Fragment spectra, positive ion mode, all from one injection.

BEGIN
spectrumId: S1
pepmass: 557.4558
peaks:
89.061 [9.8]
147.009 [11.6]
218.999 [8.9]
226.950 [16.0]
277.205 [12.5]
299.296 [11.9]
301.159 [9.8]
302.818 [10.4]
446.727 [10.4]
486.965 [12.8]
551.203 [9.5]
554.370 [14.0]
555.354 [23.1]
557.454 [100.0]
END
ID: Best ion formula, uncertain: C34H62NaO4+. Another ion of the same compound would help confirm this. Retention 575 s.

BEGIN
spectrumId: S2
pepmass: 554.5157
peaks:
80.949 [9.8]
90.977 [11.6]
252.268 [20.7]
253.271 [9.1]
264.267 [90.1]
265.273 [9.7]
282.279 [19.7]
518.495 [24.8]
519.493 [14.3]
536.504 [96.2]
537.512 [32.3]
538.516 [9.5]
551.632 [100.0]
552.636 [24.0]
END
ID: Composition C34H68NO4+; not identified further. A better scan would help confirm this. Retention 565 s.

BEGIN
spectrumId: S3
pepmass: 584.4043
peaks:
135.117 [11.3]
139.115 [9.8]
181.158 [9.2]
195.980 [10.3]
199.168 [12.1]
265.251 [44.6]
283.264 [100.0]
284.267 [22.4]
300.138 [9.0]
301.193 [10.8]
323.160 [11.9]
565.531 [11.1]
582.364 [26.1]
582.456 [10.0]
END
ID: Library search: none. No formula scored well. Low-mass fragments fit 135.117 C10H15+. Retention 567 s.

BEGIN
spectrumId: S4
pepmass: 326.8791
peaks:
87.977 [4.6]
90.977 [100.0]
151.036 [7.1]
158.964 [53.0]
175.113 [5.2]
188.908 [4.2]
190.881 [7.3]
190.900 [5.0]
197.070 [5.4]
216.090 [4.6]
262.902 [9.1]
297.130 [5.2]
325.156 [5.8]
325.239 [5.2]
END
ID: Best ion formula, uncertain: C5H2ClKN4NaO3S2+. Another ion of the same compound would help confirm this. Some main peaks are unassigned, so the spectrum may be mixed. Retention 572 s.

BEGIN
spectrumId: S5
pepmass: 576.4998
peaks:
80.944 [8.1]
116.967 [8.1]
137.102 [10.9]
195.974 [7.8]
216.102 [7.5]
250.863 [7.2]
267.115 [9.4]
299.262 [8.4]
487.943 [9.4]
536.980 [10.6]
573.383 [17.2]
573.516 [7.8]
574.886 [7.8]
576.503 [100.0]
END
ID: Composition C34H67NNaO4+; not identified further. Another ion of the same compound would help confirm this. Retention 565 s.

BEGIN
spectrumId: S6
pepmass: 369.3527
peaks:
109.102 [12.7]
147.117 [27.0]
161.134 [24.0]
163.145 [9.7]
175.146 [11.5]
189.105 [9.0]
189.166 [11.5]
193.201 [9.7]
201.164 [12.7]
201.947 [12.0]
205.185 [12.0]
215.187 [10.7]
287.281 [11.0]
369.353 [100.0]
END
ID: Tentatively Cholesterol, CC(C)CCCC(C)C1CCC2C3CC=C4CC(O)CCC4(C)C3CCC12C or a related isomer (C27H46O, [M+H-H2O]+). Retention 570 s.

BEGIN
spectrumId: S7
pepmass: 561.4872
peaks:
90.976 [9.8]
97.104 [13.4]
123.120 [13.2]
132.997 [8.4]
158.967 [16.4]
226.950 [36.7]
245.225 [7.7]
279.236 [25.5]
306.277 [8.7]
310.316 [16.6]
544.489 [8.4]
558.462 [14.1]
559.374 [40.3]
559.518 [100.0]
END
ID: Composition C36H65O4+; not identified further. A better scan would help confirm this. Some main peaks are unassigned, so the spectrum may be mixed. Retention 579 s.

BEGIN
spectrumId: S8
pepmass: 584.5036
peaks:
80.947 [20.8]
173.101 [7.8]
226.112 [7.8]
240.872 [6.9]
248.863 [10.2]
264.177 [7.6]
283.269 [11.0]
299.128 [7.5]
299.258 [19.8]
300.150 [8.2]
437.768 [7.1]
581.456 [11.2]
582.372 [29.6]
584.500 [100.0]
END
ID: Composition C36H67NNaO3+; not identified further. Another ion of the same compound would help confirm this. Retention 561 s.

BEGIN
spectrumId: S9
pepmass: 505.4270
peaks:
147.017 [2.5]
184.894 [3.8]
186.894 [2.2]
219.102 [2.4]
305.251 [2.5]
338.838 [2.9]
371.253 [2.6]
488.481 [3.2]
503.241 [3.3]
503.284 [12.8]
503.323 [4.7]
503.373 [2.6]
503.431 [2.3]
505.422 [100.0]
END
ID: Best ion formula, uncertain: C30H58NaO4+. Another ion of the same compound would help confirm this. Retention 568 s.

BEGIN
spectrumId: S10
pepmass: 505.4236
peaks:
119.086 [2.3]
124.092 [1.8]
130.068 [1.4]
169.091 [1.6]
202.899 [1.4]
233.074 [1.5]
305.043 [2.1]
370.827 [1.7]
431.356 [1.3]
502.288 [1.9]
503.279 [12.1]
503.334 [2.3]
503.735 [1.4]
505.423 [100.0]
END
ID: Composition C30H58NaO4+; not identified further. Another ion of the same compound would help confirm this. Retention 570 s.

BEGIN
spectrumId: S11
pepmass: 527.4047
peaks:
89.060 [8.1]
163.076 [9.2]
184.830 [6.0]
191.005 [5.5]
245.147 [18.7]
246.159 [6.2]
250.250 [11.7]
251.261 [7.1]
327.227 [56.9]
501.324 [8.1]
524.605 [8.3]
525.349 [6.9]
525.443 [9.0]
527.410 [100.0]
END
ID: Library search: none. No formula scored well. Low-mass fragments fit 89.060 C4H9O2+. Retention 570 s.

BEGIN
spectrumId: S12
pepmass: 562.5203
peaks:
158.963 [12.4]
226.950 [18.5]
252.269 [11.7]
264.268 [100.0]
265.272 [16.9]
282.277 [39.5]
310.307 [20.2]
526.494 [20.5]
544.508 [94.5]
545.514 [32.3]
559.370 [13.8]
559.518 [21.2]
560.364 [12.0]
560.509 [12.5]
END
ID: Tentatively the lipid Cer 36:3;O2 (C36H67NO3, [M+H]+). Retention 561 s.

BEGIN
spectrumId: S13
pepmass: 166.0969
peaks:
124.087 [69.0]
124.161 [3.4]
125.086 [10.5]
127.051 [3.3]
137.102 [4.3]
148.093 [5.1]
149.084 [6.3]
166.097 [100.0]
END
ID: C8H12N3O+; most likely C8H11N3O as [M+H]+. No structure assigned. A better scan would help confirm this. Retention 571 s.
Fragment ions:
- m/z 124.087 C6H10N3+ (loss of C2H2O)
- m/z 166.097 C8H12N3O+ (precursor)
Structure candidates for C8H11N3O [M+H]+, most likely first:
- N-(2,5-dimethylpyrimidin-4-yl)acetamide, CC(=O)Nc1nc(C)ncc1C (in silico) (6%)
- N-(2,6-dimethylpyrimidin-4-yl)acetamide, CC(=O)Nc1cc(C)nc(C)n1 (in silico) (4%)
- N-(4,6-dimethylpyrimidin-2-yl)acetamide, CC(=O)Nc1nc(C)cc(C)n1 (4%)
- other (86%)

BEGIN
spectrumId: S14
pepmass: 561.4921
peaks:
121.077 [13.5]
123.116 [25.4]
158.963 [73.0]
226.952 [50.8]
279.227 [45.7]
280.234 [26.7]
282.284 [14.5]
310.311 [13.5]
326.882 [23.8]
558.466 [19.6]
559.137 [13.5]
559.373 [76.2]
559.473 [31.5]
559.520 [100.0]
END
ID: Best ion formula, uncertain: C36H65O4+. A better scan would help confirm this. Some main peaks are unassigned, so the spectrum may be mixed. Retention 580 s.

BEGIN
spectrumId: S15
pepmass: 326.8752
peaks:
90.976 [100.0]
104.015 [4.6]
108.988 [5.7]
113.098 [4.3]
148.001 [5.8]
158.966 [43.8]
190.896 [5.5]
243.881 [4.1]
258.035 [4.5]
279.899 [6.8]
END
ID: Likely salt cluster ion: C2H6O6Cl2Na4K+. A better scan would help confirm this. Retention 577 s.

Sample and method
Source: Homo sapiens
Mass spectrometer: impact
Preparation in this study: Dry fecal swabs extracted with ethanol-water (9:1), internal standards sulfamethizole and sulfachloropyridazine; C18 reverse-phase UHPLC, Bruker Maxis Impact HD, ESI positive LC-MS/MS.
Clinical group: healthy
Method: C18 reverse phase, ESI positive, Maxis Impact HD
Extract: ethanol-water (9:1)
Material: feces
Time: day 18
Title: Malawi Legume Study
Accession: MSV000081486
